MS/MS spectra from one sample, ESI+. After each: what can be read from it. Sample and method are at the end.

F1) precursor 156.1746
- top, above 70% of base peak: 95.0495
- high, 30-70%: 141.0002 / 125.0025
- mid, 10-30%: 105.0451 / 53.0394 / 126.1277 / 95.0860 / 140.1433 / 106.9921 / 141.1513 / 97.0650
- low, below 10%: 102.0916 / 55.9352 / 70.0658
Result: Best ion formula, uncertain: C10H22N+. Some main peaks are unassigned, so the spectrum may be mixed. Retention 146 s.

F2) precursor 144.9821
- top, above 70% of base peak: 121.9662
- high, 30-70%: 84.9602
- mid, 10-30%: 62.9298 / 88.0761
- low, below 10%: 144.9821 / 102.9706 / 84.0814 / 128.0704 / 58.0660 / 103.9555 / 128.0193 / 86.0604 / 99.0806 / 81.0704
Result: Likely iron adduct ion: FeC3H7NO2+. Retention 146 s.

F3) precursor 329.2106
- top, above 70% of base peak: 205.1221 [C13H17O2+] / 109.1014 [C8H13+] / 107.0858 [C8H11+]
- high, 30-70%: 193.1223 [C12H17O2+] / 313.2149 / 151.1117 [C10H15O+] / 135.0439 [C8H7O2+]
- mid, 10-30%: 97.0651 [C6H9O+] / 98.9845 / 271.1690 [C18H23O2+] / 259.1693 [C17H23O2+] / 207.1019 [C12H15O3+] / 233.1535 [C15H21O2+] / 125.0962 [C8H13O+]
Result: C21H29O3+; most likely C21H28O3 as [M+H]+. No structure assigned. Retention 147 s.

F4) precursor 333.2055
- top, above 70% of base peak: 275.1637 [C17H23O3+] / 207.1013 [C12H15O3+]
- high, 30-70%: 153.0909 [C9H13O2+]
- mid, 10-30%: 263.1638 [C16H23O3+] / 107.0858 [C8H11+] / 276.1671 / 125.0961 [C8H13O+] / 208.1049
- low, below 10%: 257.1529 [C17H21O2+] / 264.1680 / 315.1953 [C20H27O3+] / 315.2318 / 225.1114 [C12H17O4+] / 109.1013 [C8H13+]
Result: [M+H]+ of C20H28O4; a weak lead is Cannabichromanon, CCCCCc1cc(O)c2c(c1)OC(C)(C)C(CCC(C)=O)C2=O or something close to it. Likely class: Benzopyrans. Retention 147 s.
Chance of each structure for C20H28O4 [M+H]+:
Cannabichromanon, CCCCCc1cc(O)c2c(c1)OC(C)(C)C(CCC(C)=O)C2=O 0.47
not listed 0.53

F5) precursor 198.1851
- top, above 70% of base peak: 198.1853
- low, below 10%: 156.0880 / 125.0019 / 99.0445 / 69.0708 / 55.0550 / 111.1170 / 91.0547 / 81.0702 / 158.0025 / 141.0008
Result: Best ion formula, uncertain: C12H24NO+. Retention 148 s.

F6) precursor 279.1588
- top, above 70% of base peak: 149.0233 [C8H5O3+]
- mid, 10-30%: 57.0708 [C4H9+]
- low, below 10%: 150.0266 / 167.0339 / 134.0964 / 192.1383
Result: C16H23O4+; most likely C16H22O4 as [M+H]+. No structure assigned. Retention 148 s.
Chance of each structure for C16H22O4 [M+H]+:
Dibutyl phthalate, CCCCOC(=O)c1ccccc1C(=O)OCCCC 0.30
Diisobutyl phthalate, CC(C)COC(=O)c1ccccc1C(=O)OCC(C)C 0.11
not listed 0.59

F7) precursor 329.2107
- top, above 70% of base peak: 271.1688 [C18H23O2+] / 98.9846 / 329.2104 [C21H29O3+ (precursor)]
- high, 30-70%: 107.0858 [C8H11+] / 287.1634 [C18H23O3+] / 311.1996 [C21H27O2+] / 193.1223 [C12H17O2+] / 286.1562 [C18H22O3+•] / 217.1220 [C14H17O2+] / 231.1375 [C15H19O2+]
- mid, 10-30%: 287.1999 [C19H27O2+] / 109.1013 [C8H13+] / 125.0963 [C8H13O+] / 95.0859 [C7H11+]
Result: C21H29O3+; most likely C21H28O3 as [M+H]+. No structure assigned. Retention 149 s.
Chance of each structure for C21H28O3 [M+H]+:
CCCCCc1cc(O)c2c(c1)OC(C)(C)C1=C2C(=O)C(C)CC1 0.08
CCCCCc1cc(O)c2c(c1)OC(C)(C)C1=C2CC(C)CC1=O 0.08
not listed 0.84

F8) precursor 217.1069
- top, above 70% of base peak: 142.9960
- high, 30-70%: 95.0496 [C6H7O+] / 160.0221 / 173.0808 [C8H13O4+] / 155.0702 [C8H11O3+] / 111.0443 [C6H7O2+]
- mid, 10-30%: 217.1039 / 91.0546 [C7H7+] / 57.0708 [C4H9+] / 53.0394 [C4H5+] / 89.0601 [C4H9O2+]
- low, below 10%: 105.0448 / 143.9995 / 129.0543 [C6H9O3+]
Result: Best ion formula, uncertain: C10H17O5+. Retention 150 s.

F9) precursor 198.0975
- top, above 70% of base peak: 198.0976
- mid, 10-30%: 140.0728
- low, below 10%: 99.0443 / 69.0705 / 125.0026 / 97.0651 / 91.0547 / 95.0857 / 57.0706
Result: Not annotated. Retention 150 s.

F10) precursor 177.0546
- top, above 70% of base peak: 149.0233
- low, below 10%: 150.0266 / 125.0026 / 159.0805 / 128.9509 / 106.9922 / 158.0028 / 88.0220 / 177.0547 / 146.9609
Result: Precursor loses C2H4 to 149.0233. Candidate ion formulas, none certain: C10H9O3+ (score 0.73, explains 43%). Retention 151 s.

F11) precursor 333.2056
- top, above 70% of base peak: 275.1638 [C17H23O3+] / 207.1014 [C12H15O3+]
- high, 30-70%: 153.0909 [C9H13O2+]
- mid, 10-30%: 263.1638 [C16H23O3+] / 107.0858 [C8H11+] / 276.1671 / 125.0961 [C8H13O+] / 208.1050
- low, below 10%: 193.1227 [C12H17O2+] / 109.1013 [C8H13+] / 257.1542 [C17H21O2+] / 225.1122 [C12H17O4+] / 315.2005 / 315.2319
Result: [M+H]+ of C20H28O4; a weak lead is Cannabichromanon, CCCCCc1cc(O)c2c(c1)OC(C)(C)C(CCC(C)=O)C2=O or something close to it. Retention 151 s.
Chance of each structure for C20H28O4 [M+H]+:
Cannabichromanon, CCCCCc1cc(O)c2c(c1)OC(C)(C)C(CCC(C)=O)C2=O 0.47
not listed 0.53

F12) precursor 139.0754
- top, above 70% of base peak: 97.0652 [C6H9O+]
- mid, 10-30%: 139.0754 [C8H11O2+ (precursor)] / 110.0605 / 109.0525
- low, below 10%: 98.0605 / 56.9656 / 79.0548 [C6H7+] / 121.0399 / 98.0679 / 81.0339 [C5H5O+] / 111.0807 [C7H11O+] / 116.9722 / 69.0455 / 93.0703
Result: C8H11O2+; most likely C8H10O2 as [M+H]+. No structure assigned. Retention 152 s.

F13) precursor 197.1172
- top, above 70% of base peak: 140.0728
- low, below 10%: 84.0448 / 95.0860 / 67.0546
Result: Ion formula C11H17O3+; adduct and structure open. A better scan would help confirm this. Retention 153 s.

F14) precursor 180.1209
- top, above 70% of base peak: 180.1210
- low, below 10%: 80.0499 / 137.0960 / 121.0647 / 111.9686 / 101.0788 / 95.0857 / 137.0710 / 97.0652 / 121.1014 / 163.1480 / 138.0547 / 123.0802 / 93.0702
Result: Unknown. Retention 154 s.

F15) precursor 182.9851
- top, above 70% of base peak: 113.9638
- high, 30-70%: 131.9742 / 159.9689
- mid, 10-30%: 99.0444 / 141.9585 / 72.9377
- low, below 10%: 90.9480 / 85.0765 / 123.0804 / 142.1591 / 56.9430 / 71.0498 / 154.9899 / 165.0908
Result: Likely inorganic or metal-containing ion. Retention 154 s.

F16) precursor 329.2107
- top, above 70% of base peak: 205.1221 [C13H17O2+] / 107.0858 [C8H11+] / 109.1014 [C8H13+]
- high, 30-70%: 193.1223 [C12H17O2+] / 313.2153 / 151.1119 [C10H15O+] / 98.9846
- mid, 10-30%: 97.0651 [C6H9O+] / 135.0439 [C8H7O2+] / 271.1693 [C18H23O2+] / 125.0962 [C8H13O+] / 259.1684 [C17H23O2+] / 201.0912 [C13H13O2+] / 207.1012 [C12H15O3+]
Result: C21H29O3+; most likely C21H28O3 as [M+H]+. No structure assigned. Retention 156 s.

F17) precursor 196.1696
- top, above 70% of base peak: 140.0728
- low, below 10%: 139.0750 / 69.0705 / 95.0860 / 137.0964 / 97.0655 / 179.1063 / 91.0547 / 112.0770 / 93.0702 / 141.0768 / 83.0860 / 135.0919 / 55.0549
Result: Ion formula C12H22NO+; adduct and structure open. A better scan would help confirm this. Some main peaks are unassigned, so the spectrum may be mixed. Retention 157 s.

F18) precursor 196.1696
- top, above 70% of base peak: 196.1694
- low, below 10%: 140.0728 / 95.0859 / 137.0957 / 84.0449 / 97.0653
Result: Ion formula C12H22NO+; adduct and structure open. A better scan would help confirm this. Retention 157 s.

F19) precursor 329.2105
- top, above 70% of base peak: 329.2103 [C21H29O3+ (precursor)] / 98.9845 / 271.1689 [C18H23O2+]
- high, 30-70%: 287.1633 [C18H23O3+] / 107.0858 [C8H11+] / 311.2000 [C21H27O2+] / 286.1559 [C18H22O3+•] / 231.1371 [C15H19O2+] / 217.1216 [C14H17O2+] / 193.1221 [C12H17O2+]
- mid, 10-30%: 287.1999 [C19H27O2+] / 272.1725 / 109.1013 [C8H13+] / 207.1016 [C12H15O3+]
Result: C21H29O3+; most likely C21H28O3 as [M+H]+. No structure assigned. Likely class: Benzopyrans. Retention 158 s.
Chance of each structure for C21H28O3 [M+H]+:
CCCCCc1cc(O)c2c(c1)OC(C)(C)C1=C2C(=O)C(C)CC1 0.08
CCCCCc1cc(O)c2c(c1)OC(C)(C)C1=C2CC(C)CC1=O 0.08
not listed 0.84

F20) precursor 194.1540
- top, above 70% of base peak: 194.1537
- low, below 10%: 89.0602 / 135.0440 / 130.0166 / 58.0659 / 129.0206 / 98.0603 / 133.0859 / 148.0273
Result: Best ion formula, uncertain: C12H20NO+. This spectrum alone may not be enough to confirm it. Retention 159 s.

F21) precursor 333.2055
- top, above 70% of base peak: 275.1637 [C17H23O3+] / 207.1012 [C12H15O3+]
- high, 30-70%: 153.0909 [C9H13O2+]
- mid, 10-30%: 263.1638 [C16H23O3+] / 107.0858 [C8H11+] / 276.1671 / 125.0962 [C8H13O+] / 208.1050
- low, below 10%: 109.1012 [C8H13+] / 315.1948 [C20H27O3+] / 257.1535 [C17H21O2+] / 315.2315 / 71.0499 [C4H7O+] / 333.2029 [C20H29O4+ (precursor)]
Result: [M+H]+ of C20H28O4; a weak lead is Cannabichromanon, CCCCCc1cc(O)c2c(c1)OC(C)(C)C(CCC(C)=O)C2=O or something close to it. Retention 161 s.
Chance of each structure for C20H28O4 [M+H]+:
Cannabichromanon, CCCCCc1cc(O)c2c(c1)OC(C)(C)C(CCC(C)=O)C2=O 0.47
not listed 0.53

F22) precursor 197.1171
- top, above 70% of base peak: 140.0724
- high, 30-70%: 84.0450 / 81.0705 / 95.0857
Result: Ion formula C11H17O3+; adduct and structure open. A better scan would help confirm this. Retention 163 s.

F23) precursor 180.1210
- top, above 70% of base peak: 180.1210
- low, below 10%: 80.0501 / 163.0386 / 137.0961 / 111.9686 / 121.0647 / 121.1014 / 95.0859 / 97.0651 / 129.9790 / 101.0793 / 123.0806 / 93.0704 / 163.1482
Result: Not annotated. Retention 164 s.

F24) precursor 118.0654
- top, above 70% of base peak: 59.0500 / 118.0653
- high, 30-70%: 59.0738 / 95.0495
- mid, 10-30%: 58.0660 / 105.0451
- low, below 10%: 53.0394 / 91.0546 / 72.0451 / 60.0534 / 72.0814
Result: Ion formula C8H8N+; adduct and structure open. A better scan would help confirm this. Retention 164 s.

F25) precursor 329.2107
- top, above 70% of base peak: 205.1221 [C13H17O2+] / 109.1014 [C8H13+] / 107.0858 [C8H11+]
- high, 30-70%: 193.1222 [C12H17O2+] / 313.2148 / 151.1116 [C10H15O+]
- mid, 10-30%: 98.9846 / 135.0439 [C8H7O2+] / 271.1688 [C18H23O2+] / 125.0961 [C8H13O+] / 97.0652 [C6H9O+] / 259.1698 [C17H23O2+] / 201.0911 [C13H13O2+] / 123.1172 [C9H15+]
Result: C21H29O3+; most likely C21H28O3 as [M+H]+. No structure assigned. Retention 166 s.

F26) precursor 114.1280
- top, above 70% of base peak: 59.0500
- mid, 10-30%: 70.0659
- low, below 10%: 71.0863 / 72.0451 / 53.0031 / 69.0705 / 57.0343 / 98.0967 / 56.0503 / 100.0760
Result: Best ion formula, uncertain: C7H16N+. A better scan would help confirm this. Some main peaks are unassigned, so the spectrum may be mixed. Retention 166 s.

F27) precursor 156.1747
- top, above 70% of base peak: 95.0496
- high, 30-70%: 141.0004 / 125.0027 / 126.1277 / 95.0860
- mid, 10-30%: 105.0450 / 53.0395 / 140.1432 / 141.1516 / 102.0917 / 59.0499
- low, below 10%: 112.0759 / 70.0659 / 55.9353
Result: Best ion formula, uncertain: C10H22N+. Some main peaks are unassigned, so the spectrum may be mixed. Retention 166 s.

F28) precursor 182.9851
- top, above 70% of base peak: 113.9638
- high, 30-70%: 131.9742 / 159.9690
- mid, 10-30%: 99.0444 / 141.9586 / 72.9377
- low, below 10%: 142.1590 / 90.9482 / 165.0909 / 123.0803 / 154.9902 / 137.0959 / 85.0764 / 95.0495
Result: Likely inorganic or metal-containing ion. Retention 167 s.

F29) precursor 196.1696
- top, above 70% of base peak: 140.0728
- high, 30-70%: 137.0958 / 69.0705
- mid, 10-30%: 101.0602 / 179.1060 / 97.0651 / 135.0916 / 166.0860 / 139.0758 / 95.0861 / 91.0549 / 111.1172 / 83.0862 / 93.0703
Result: Ion formula C12H22NO+; adduct and structure open. A better scan would help confirm this. Some main peaks are unassigned, so the spectrum may be mixed. Retention 167 s.

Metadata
Organism listed for the study: Water
Sample: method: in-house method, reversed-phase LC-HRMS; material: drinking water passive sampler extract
